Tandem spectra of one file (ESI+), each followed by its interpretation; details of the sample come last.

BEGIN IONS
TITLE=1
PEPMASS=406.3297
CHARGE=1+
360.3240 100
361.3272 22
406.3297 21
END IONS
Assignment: Ion C23H45NNaO3+, likely [M+Na]+ of C23H45NO3; structure open. Estimated probability 0.71. RT = 12.2 min.
Assigned peaks: 406.3297 = precursor; 360.3240 = C22H43NNaO+ (loss of CH2O2)
Candidates for C23H45NO3 [M+Na]+, with the chance of each: Serinolamide A, CCCCCCCCCCCCCC=CCCC(=O)N(C)C(CO)COC, p=0.26; 11-(dodecanoylamino)undecanoic acid, CCCCCCCCCCCC(=O)NCCCCCCCCCCC(=O)O, p=0.04; something else, p=0.70

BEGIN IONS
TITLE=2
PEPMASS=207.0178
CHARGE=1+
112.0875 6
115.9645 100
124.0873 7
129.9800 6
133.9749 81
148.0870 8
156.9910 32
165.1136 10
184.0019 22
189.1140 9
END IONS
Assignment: No confident formula. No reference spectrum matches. RT = 12.4 min

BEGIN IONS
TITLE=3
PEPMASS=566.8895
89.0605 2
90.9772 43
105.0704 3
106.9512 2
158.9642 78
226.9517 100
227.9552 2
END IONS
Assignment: Reads as inorganic or metal-containing ion. Estimated probability 0.80. RT = 12.6 min

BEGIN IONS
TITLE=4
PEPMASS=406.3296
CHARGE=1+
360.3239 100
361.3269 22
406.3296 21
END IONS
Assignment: Best ion formula, uncertain: C23H45NNaO3+. This scan alone may not settle the call. Estimated probability 0.90. RT = 12.6 min.
Assigned peaks: 406.3296 = precursor; 360.3239 = C22H43NNaO+ (loss of CH2O2)
Candidates for C23H45NO3 [M+Na]+, with the chance of each: Serinolamide A, CCCCCCCCCCCCCC=CCCC(=O)N(C)C(CO)COC, p=0.21; 11-(dodecanoylamino)undecanoic acid, CCCCCCCCCCCC(=O)NCCCCCCCCCCC(=O)O, p=0.03; something else, p=0.76

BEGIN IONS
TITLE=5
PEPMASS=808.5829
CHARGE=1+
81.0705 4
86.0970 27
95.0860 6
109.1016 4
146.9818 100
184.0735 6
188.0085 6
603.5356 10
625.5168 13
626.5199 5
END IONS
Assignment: Ion C44H84NNaO8P+, likely [M+Na]+ of C44H84NO8P; structure open. Likely class: Glycerophospholipids. Estimated probability 0.82. RT = 12.7 min.
Assigned peaks: 188.0085 = C4H8NNaO4P+; 146.9818 = C2H5NaO4P+; 109.1016 = C8H13+; 95.0860 = C7H11+; 86.0970 = C5H12N+

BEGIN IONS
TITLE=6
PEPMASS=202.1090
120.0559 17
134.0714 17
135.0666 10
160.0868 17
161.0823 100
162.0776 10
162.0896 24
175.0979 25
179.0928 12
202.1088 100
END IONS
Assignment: The ion is C10H12N5+. This scan alone may not settle the call. Estimated probability 0.97. RT = 12.7 min.
Assigned peaks: 202.1088 = precursor; 175.0979 = C9H11N4+ (loss of HCN); 162.0896 = C8H10N4+•; 162.0776 = C7H8N5+ (loss of C3H4); 161.0823 = C8H9N4+ (loss of C2H3N); 160.0868 = C9H10N3+ (loss of CH2N2); 135.0666 = C6H7N4+ (loss of C4H5N); 134.0714 = C7H8N3+ (loss of C3H4N2); 120.0559 = C6H6N3+ (loss of C4H6N2)

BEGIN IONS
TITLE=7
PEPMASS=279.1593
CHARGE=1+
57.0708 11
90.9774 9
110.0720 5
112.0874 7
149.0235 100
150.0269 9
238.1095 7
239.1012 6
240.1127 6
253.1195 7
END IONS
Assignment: Ion C16H23O4+, likely [M+H]+ of C16H22O4; structure open. Likely class: Benzene and substituted derivatives. Estimated probability 0.73. RT = 12.7 min.
Assigned peaks: 149.0235 = C8H5O3+; 57.0708 = C4H9+
Candidates for C16H22O4 [M+H]+, with the chance of each: Diisobutyl phthalate, CC(C)COC(=O)c1ccccc1C(=O)OCC(C)C, p=0.10; Octyl hydrogen phthalate, CCCCCCCCOC(=O)c1ccccc1C(=O)O, p=0.04; Dibutyl phthalate, CCCCOC(=O)c1ccccc1C(=O)OCCCC, p=0.03; something else, p=0.83

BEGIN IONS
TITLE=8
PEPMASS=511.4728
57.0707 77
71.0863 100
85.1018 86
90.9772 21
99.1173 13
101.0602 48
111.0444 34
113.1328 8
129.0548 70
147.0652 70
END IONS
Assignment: The ion is C32H63O4+. Likely class: Fatty Acyls. This scan alone may not settle the call. Estimated probability 0.96. RT = 12.7 min.
Assigned peaks: 147.0652 = C6H11O4+; 129.0548 = C6H9O3+; 113.1328 = C8H17+; 111.0444 = C6H7O2+; 101.0602 = C5H9O2+; 99.1173 = C7H15+; 85.1018 = C6H13+; 71.0863 = C5H11+; 57.0707 = C4H9+

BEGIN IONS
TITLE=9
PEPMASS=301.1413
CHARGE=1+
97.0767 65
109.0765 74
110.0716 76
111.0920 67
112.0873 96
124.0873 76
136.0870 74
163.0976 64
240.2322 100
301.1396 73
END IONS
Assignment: The ion is C16H22NaO4+. This ion alone may not settle the call. RT = 12.7 min

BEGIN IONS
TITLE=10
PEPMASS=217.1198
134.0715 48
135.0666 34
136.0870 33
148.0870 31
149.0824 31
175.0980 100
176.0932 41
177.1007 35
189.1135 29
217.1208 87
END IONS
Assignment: Best ion formula, uncertain: C10H13N6+. Estimated probability 0.74. RT = 12.7 min.
Assigned peaks: 217.1208 = precursor; 177.1007 = C8H11N5+•; 176.0932 = C8H10N5+ (loss of C2H3N); 175.0980 = C9H11N4+ (loss of CH2N2); 149.0824 = C7H9N4+ (loss of C3H4N2); 148.0870 = C8H10N3+ (loss of C2H3N3); 136.0870 = C7H10N3+ (loss of C3H3N3); 135.0666 = C6H7N4+ (loss of C4H6N2); 134.0715 = C7H8N3+ (loss of C3H5N3)

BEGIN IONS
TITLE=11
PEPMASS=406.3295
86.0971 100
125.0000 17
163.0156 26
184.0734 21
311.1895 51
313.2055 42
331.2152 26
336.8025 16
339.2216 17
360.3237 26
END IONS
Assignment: The ion is C23H45NNaO3+. This ion alone may not settle the call. RT = 13.0 min

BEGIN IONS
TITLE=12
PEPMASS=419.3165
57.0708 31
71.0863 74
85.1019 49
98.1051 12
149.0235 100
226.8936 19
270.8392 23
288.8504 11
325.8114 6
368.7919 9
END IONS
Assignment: Best ion formula, uncertain: C26H43O4+. This ion alone may not settle the call. Estimated probability 0.80. RT = 13.2 min.
Assigned peaks: 149.0235 = C8H5O3+; 85.1019 = C6H13+; 71.0863 = C5H11+; 57.0708 = C4H9+

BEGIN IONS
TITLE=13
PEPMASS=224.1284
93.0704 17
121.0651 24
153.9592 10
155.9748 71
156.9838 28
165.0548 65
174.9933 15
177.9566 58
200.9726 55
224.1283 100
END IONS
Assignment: Best ion formula, uncertain: C12H18NO3+. Some main peaks are unassigned, so the spectrum may be mixed. RT = 13.3 min

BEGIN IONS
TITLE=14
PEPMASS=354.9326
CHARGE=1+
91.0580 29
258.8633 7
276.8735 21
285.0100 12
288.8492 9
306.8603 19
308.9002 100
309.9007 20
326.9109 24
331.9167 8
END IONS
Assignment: Reads as inorganic or metal-containing ion. Estimated probability 0.80. RT = 13.4 min

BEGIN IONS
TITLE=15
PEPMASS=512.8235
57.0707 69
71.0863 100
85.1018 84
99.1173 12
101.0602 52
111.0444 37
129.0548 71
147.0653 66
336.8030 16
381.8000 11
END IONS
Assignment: By mass alone: 129.0548 C6H9O3+, 111.0444 C6H7O2+, 101.0602 C5H9O2+, 99.1173 C7H15+, 85.1018 C6H13+, 71.0863 C5H11+, 57.0707 C4H9+. No confident formula. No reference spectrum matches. RT = 13.5 min

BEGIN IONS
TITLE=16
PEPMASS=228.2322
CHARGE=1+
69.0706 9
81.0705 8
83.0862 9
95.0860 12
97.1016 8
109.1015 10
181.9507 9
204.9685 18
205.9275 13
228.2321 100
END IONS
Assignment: Ion C14H30NO+, likely [M+NH4]+ of C14H26O; structure open. Estimated probability 0.82. RT = 13.9 min.
Assigned peaks: 228.2321 = precursor; 109.1015 = C8H13+; 97.1016 = C7H13+; 95.0860 = C7H11+; 83.0862 = C6H11+; 81.0705 = C6H9+; 69.0706 = C5H9+

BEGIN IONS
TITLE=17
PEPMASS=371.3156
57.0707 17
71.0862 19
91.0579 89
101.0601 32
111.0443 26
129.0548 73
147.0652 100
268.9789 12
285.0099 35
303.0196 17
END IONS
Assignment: [M+H]+ of C22H42O4; probably Di(2-ethylhexyl) adipate, CCCCC(CC)COC(=O)CCCCC(=O)OCC(CC)CCCC or a near isomer. Likely class: Fatty Acyls. Estimated probability 0.84. RT = 14.1 min.
Assigned peaks: 147.0652 = C6H11O4+; 129.0548 = C6H9O3+; 111.0443 = C6H7O2+; 101.0601 = C5H9O2+; 71.0862 = C5H11+; 57.0707 = C4H9+
Candidates for C22H42O4 [M+H]+, with the chance of each: Di(2-ethylhexyl) adipate, CCCCC(CC)COC(=O)CCCCC(=O)OCC(CC)CCCC, p=0.32; Dioctyl adipate, CCCCCCCCOC(=O)CCCCC(=O)OCCCCCCCC, p=0.07; something else, p=0.61

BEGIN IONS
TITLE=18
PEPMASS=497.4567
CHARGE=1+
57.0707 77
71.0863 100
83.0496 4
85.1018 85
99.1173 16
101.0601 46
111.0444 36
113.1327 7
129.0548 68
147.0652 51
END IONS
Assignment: Best ion formula, uncertain: C31H61O4+. The call may need more than this one scan. Estimated probability 0.52. RT = 14.2 min.
Assigned peaks: 147.0652 = C6H11O4+; 129.0548 = C6H9O3+; 113.1327 = C8H17+; 111.0444 = C6H7O2+; 101.0601 = C5H9O2+; 99.1173 = C7H15+; 85.1018 = C6H13+; 83.0496 = C5H7O+; 71.0863 = C5H11+; 57.0707 = C4H9+

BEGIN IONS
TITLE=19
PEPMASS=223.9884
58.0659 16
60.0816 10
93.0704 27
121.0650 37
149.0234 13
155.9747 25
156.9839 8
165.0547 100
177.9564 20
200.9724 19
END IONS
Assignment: No confident formula. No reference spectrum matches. RT = 14.2 min

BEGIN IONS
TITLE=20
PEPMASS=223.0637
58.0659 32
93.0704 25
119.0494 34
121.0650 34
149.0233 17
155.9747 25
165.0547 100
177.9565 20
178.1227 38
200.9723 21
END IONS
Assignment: By mass alone: 121.0650 C8H9O+, 93.0704 C7H9+, 58.0659 C3H8N+. No confident formula. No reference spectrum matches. RT = 14.2 min

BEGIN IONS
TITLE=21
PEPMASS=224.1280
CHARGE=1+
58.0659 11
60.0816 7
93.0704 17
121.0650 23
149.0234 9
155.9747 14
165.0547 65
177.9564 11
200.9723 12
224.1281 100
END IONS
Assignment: Best ion formula, uncertain: C12H18NO3+. Estimated probability 0.76. RT = 14.2 min.
Assigned peaks: 224.1281 = precursor; 165.0547 = C9H9O3+ (loss of C3H9N); 121.0650 = C8H9O+; 93.0704 = C7H9+; 60.0816 = C3H10N+; 58.0659 = C3H8N+

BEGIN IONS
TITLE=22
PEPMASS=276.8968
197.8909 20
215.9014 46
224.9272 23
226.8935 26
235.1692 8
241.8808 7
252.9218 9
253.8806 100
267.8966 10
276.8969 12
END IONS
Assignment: Reads as inorganic or metal-containing ion. Estimated probability 0.80. RT = 14.2 min

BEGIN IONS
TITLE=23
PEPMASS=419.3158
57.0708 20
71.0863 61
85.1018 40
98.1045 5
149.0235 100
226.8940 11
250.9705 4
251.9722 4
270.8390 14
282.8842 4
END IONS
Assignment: Ion C26H43O4+, likely [M+H]+ of C26H42O4; structure open. Likely class: Benzene and substituted derivatives. Estimated probability 0.96. RT = 14.3 min.
Assigned peaks: 149.0235 = C8H5O3+; 85.1018 = C6H13+; 71.0863 = C5H11+; 57.0708 = C4H9+
Candidates for C26H42O4 [M+H]+, with the chance of each: Diisononyl phthalate, CC(C)CCCCCCOC(=O)c1ccccc1C(=O)OCCCCCCC(C)C, p=0.30; Bis(3,5,5-trimethylhexyl) phthalate, CC(CCOC(=O)c1ccccc1C(=O)OCCC(C)CC(C)(C)C)CC(C)(C)C, p=0.05; bis(2,4-dimethylheptyl) benzene-1,2-dicarboxylate, CCCC(C)CC(C)COC(=O)c1ccccc1C(=O)OCC(C)CC(C)CCC, p=0.03; something else, p=0.62

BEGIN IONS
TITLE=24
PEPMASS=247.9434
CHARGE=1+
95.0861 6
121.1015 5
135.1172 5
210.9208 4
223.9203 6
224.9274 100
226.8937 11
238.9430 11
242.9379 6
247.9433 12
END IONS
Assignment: Reads as inorganic or metal-containing ion. Estimated probability 0.80. RT = 14.7 min

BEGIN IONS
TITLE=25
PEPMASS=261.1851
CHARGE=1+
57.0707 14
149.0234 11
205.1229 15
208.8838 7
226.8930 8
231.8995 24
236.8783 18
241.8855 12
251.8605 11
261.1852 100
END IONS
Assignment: Best ion formula, uncertain: C17H25O2+. The call may need more than this one scan. RT = 14.9 min

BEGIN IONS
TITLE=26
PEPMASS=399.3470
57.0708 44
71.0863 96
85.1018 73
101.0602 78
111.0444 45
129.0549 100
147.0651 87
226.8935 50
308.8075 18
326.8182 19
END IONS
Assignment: Ion C24H47O4+, likely [M+H]+ of C24H46O4; structure open. Likely class: Fatty Acyls. Estimated probability 0.96. RT = 14.9 min.
Assigned peaks: 147.0651 = C6H11O4+; 129.0549 = C6H9O3+; 111.0444 = C6H7O2+; 101.0602 = C5H9O2+; 85.1018 = C6H13+; 71.0863 = C5H11+; 57.0708 = C4H9+
Candidates for C24H46O4 [M+H]+, with the chance of each: bis(7-methyloctyl) hexanedioate, CC(C)CCCCCCOC(=O)CCCCC(=O)OCCCCCCC(C)C, p=0.16; dinonyl hexanedioate, CCCCCCCCCOC(=O)CCCCC(=O)OCCCCCCCCC, p=0.03; something else, p=0.81

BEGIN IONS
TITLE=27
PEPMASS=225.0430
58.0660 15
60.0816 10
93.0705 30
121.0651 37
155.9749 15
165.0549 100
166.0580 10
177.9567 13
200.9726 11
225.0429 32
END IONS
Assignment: By mass alone: 121.0651 C8H9O+, 93.0705 C7H9+. No confident formula. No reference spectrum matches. RT = 14.9 min

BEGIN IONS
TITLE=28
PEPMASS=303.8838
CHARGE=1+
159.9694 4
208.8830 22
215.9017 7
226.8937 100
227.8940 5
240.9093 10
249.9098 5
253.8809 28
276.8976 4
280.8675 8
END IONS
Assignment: Reads as inorganic or metal-containing ion. Estimated probability 0.80. RT = 14.9 min

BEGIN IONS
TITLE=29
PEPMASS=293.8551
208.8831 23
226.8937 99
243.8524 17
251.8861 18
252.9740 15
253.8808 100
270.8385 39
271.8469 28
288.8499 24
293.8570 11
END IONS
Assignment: Reads as inorganic or metal-containing ion. Estimated probability 0.80. RT = 14.9 min

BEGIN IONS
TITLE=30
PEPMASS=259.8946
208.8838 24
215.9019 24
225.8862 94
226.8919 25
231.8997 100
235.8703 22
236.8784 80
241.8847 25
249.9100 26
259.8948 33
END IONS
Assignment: Reads as inorganic or metal-containing ion. Estimated probability 0.80. RT = 14.9 min

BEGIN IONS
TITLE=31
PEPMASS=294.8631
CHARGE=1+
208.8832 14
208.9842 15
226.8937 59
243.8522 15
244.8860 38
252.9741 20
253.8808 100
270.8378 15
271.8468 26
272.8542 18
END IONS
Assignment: Reads as inorganic or metal-containing ion. Estimated probability 0.80. RT = 15.0 min

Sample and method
Species: Mus musculus
Instrument: Q Exactive Plus
Study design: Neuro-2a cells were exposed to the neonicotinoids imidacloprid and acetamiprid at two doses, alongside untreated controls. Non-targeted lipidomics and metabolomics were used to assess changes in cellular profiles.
This injection: material: cells; treatment: acetamiprid; strain: Neuro-2a
Project: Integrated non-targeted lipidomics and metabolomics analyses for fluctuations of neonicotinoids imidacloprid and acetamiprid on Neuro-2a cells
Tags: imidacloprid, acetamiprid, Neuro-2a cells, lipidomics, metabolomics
